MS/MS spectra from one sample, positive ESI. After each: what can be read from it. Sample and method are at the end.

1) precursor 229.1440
[81.0705 = 85 = C6H9+, 83.0861 = 70 = C6H11+, 88.0386 = 46, 95.0865 = 102 = C7H11+, 109.1012 = 999 = C8H13+, 110.1059 = 49, 119.0861 = 101 = C9H11+, 137.0976 = 47, 148.0880 = 156 = C10H12O+•, 155.1085 = 71, 173.1194 = 253, 185.1024 = 85, 229.1433 = 439 = C12H21O4+ (precursor)]
Result: C12H21O4+; most likely C12H20O4 as [M+H]+. No structure assigned. Retention time: 281 s.

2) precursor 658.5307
[81.0705 = 21, 86.0971 = 18, 95.0863 = 24, 109.1018 = 14, 117.0911 = 73 = C6H13O2+, 121.1023 = 18, 175.1349 = 17, 262.2572 = 13, 280.2631 = 123 = C18H34NO+, 281.2708 = 18, 298.2734 = 139 = C18H36NO2+, 299.2815 = 20, 316.2506 = 46, 316.2843 = 999 = C18H38NO3+, 317.2878 = 254, 387.2176 = 13, 447.3531 = 19, 505.4203 = 14]
Result: Probably HexCer 31:1;O2, C37H71NO8, as [M+H]+. Retention time: 282 s.

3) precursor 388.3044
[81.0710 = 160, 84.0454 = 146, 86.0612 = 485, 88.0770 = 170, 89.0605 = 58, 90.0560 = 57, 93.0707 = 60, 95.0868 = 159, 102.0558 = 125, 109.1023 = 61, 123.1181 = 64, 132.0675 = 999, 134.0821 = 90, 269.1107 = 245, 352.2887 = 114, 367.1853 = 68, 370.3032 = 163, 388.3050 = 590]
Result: Ion formula probably C21H42NO5+. A better scan would help confirm this. Retention time: 286 s.

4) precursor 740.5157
[81.0701 = 573 = C6H9+, 83.0857 = 147 = C6H11+, 93.0699 = 168 = C7H9+, 95.0855 = 511 = C7H11+, 107.0866 = 99, 109.1014 = 220 = C8H13+, 119.0871 = 109, 121.1026 = 120, 123.1184 = 104, 280.2681 = 217, 306.2787 = 485 = C20H36NO+, 307.2873 = 108, 337.2744 = 199 = C21H37O3+, 551.5041 = 316 = C35H67O4+, 552.5045 = 141, 599.5034 = 999 = C39H67O4+, 600.5074 = 550 = C39H68O4+•, 601.5143 = 148]
Result: C41H75NO8P+; most likely C41H74NO8P as [M+H]+. No structure assigned. Class: Glycerophospholipids. Retention time: 290 s.

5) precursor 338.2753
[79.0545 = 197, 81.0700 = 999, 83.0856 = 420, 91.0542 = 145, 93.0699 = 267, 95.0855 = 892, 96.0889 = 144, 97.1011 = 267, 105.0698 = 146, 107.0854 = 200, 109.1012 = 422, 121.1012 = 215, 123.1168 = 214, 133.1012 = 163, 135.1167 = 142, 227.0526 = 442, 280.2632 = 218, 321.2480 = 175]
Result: Precursor loses NH3 to 321.2480. Fragments with one fitting formula: 135.1167 C10H15+, 133.1012 C10H13+, 123.1168 C9H15+, 121.1012 C9H13+, 109.1012 C8H13+, 107.0854 C8H11+, 105.0698 C8H9+, 97.1011 C7H13+, 95.0855 C7H11+, 93.0699 C7H9+, 91.0542 C7H7+, 83.0856 C6H11+, 81.0700 C6H9+, 79.0545 C6H7+. Retention time: 293 s.

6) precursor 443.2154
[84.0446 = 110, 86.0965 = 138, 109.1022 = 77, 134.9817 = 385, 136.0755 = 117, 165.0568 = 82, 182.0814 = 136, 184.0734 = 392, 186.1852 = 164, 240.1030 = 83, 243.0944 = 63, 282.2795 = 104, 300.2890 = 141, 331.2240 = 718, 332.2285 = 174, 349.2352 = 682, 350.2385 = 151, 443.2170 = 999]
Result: Fragments with one fitting formula: 109.1022 C8H13+, 86.0965 C5H12N+, 84.0446 C4H6NO+. Possible markers: 84.0446 (glutamate or glutamine fragment). Retention time: 300 s.

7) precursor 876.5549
[75.0266 = 178, 81.0700 = 127 = C6H9+, 95.0856 = 117 = C7H11+, 109.1010 = 57 = C8H13+, 131.0701 = 60 = C6H11O3+, 149.0267 = 121, 166.0533 = 999, 184.0734 = 66 = C5H15NO4P+, 318.2790 = 98 = C21H36NO+, 364.2849 = 861 = C22H38NO3+, 365.2881 = 220, 410.2736 = 52 = C19H40NO8+, 428.2826 = 209, 429.2854 = 86, 493.2304 = 85, 599.5032 = 182 = C39H67O4+, 600.5068 = 124, 601.5176 = 85 = C39H69O4+]
Result: Ion formula probably C45H83NO13P+. A better scan would help confirm this. Retention time: 315 s.

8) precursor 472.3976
[81.0700 = 109 = C6H9+, 83.0856 = 108 = C6H11+, 93.0699 = 48 = C7H9+, 95.0855 = 137 = C7H11+, 97.1011 = 89 = C7H13+, 107.0855 = 43 = C8H11+, 109.1012 = 72 = C8H13+, 121.1011 = 75 = C9H13+, 134.9817 = 999, 135.1168 = 68 = C10H15+, 184.1330 = 43 = C10H18NO2+, 216.1595 = 244 = C11H22NO3+, 282.2787 = 121 = C18H36NO+, 300.2889 = 148 = C18H38NO2+, 339.2895 = 409 = C21H39O3+, 340.2929 = 93, 361.2715 = 48, 472.3993 = 244 = C27H54NO5+ (precursor)]
Result: Ion formula probably C27H54NO5+. Retention time: 327 s.

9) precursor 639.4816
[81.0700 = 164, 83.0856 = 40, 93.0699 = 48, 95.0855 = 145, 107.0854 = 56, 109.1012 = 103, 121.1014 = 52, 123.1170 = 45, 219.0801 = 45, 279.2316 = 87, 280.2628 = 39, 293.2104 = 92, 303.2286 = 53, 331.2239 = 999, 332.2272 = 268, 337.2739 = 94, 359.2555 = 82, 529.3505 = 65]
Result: Ion formula probably C37H67O8+. Retention time: 335 s.

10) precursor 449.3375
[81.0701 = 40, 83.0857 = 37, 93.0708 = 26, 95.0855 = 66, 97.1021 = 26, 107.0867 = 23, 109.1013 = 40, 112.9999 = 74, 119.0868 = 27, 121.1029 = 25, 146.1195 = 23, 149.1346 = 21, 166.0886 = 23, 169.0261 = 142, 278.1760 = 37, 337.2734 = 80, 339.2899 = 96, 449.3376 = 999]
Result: Fragments with one fitting formula: 109.1013 C8H13+, 97.1021 C7H13+, 95.0855 C7H11+, 93.0708 C7H9+, 83.0857 C6H11+, 81.0701 C6H9+. Retention time: 342 s.

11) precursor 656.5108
[79.0545 = 174 = C6H7+, 81.0700 = 817 = C6H9+, 93.0699 = 293 = C7H9+, 95.0856 = 756 = C7H11+, 107.0856 = 248 = C8H11+, 109.1012 = 413 = C8H13+, 119.0857 = 173 = C9H11+, 121.1012 = 222 = C9H13+, 123.1168 = 261 = C9H15+, 133.1028 = 173, 219.1744 = 999 = C15H23O+, 220.1780 = 226, 277.2159 = 242 = C18H29O2+, 279.2313 = 225 = C18H31O2+, 293.2520 = 248, 447.3468 = 194, 639.4256 = 377, 640.4286 = 194]
Result: C37H70NO8+; most likely C37H66O8 as [M+NH4]+. No structure assigned. Retention time: 344 s.

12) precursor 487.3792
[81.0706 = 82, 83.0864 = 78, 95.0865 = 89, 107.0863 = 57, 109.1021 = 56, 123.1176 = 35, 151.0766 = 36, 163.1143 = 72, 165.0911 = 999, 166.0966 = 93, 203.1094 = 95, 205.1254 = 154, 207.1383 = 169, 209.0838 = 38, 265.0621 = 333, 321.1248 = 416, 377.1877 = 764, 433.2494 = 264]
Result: Ion formula probably C31H51O4+. Much of the strong signal is not assigned to this ion. Retention time: 361 s.

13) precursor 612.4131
[81.0700 = 952 = C6H9+, 93.0699 = 779 = C7H9+, 95.0855 = 883 = C7H11+, 105.0700 = 444 = C8H9+, 107.0856 = 849 = C8H11+, 109.1012 = 899 = C8H13+, 119.0855 = 968 = C9H11+, 121.1013 = 763 = C9H13+, 131.0855 = 421 = C10H11+, 133.1012 = 819 = C10H13+, 135.1168 = 630 = C10H15+, 145.1013 = 753 = C11H13+, 147.1170 = 390 = C11H15+, 157.1012 = 407 = C12H13+, 159.1167 = 560 = C12H15+, 161.1327 = 418 = C12H17+, 173.1346 = 456, 277.2161 = 999 = C18H29O2+]
Result: Ion formula probably C33H58NO9+. Retention time: 361 s.
Ranked candidates for C33H57NO9 [M+H]+: C=CC=CC(C)C(OC(N)=O)C(C)C(O)C(C)CC(C)=CC(C)C(O)C(C)C=CC(O)CC(O)C(C)C(O)C(C)C(=O)O, p=32%; other, p=68%

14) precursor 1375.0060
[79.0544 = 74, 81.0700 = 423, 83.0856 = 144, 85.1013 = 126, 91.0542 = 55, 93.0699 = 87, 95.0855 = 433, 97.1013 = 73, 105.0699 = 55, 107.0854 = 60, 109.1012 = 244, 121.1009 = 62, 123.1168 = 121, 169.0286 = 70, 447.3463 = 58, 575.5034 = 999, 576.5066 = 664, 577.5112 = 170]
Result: Fragments with one fitting formula: 123.1168 C9H15+, 121.1009 C9H13+, 109.1012 C8H13+, 107.0854 C8H11+, 105.0699 C8H9+, 97.1013 C7H13+, 95.0855 C7H11+, 93.0699 C7H9+, 91.0542 C7H7+, 85.1013 C6H13+, 83.0856 C6H11+, 81.0700 C6H9+, 79.0544 C6H7+. Retention time: 362 s.

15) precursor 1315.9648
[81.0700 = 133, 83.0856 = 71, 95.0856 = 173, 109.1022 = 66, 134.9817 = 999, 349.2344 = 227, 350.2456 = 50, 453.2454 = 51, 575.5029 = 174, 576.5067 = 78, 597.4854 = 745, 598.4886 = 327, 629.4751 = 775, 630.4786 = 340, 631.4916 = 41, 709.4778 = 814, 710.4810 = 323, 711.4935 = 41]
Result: Fragments with one fitting formula: 109.1022 C8H13+, 95.0856 C7H11+, 83.0856 C6H11+, 81.0700 C6H9+. Retention time: 371 s.

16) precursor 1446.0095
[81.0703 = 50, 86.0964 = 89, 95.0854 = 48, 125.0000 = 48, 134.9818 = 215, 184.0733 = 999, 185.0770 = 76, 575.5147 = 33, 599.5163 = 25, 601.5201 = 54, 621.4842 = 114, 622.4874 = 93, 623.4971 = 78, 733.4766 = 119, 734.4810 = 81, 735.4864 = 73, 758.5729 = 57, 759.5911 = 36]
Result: Fragments with one fitting formula: 86.0964 C5H12N+, 81.0703 C6H9+. Retention time: 375 s.

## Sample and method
Organism or sample type: Zea mays with Bacillus subtilis
MS platform: Q-Exactive
Preparation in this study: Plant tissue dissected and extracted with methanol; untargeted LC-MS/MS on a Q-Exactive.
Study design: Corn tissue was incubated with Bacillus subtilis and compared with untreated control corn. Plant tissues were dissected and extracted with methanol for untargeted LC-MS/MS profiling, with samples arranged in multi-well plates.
Material: corn plant tissue
Extract: methanol
Treatment: Bacillus subtilis inoculation
Dataset: Corn-Bacillus Interaction V
Accession: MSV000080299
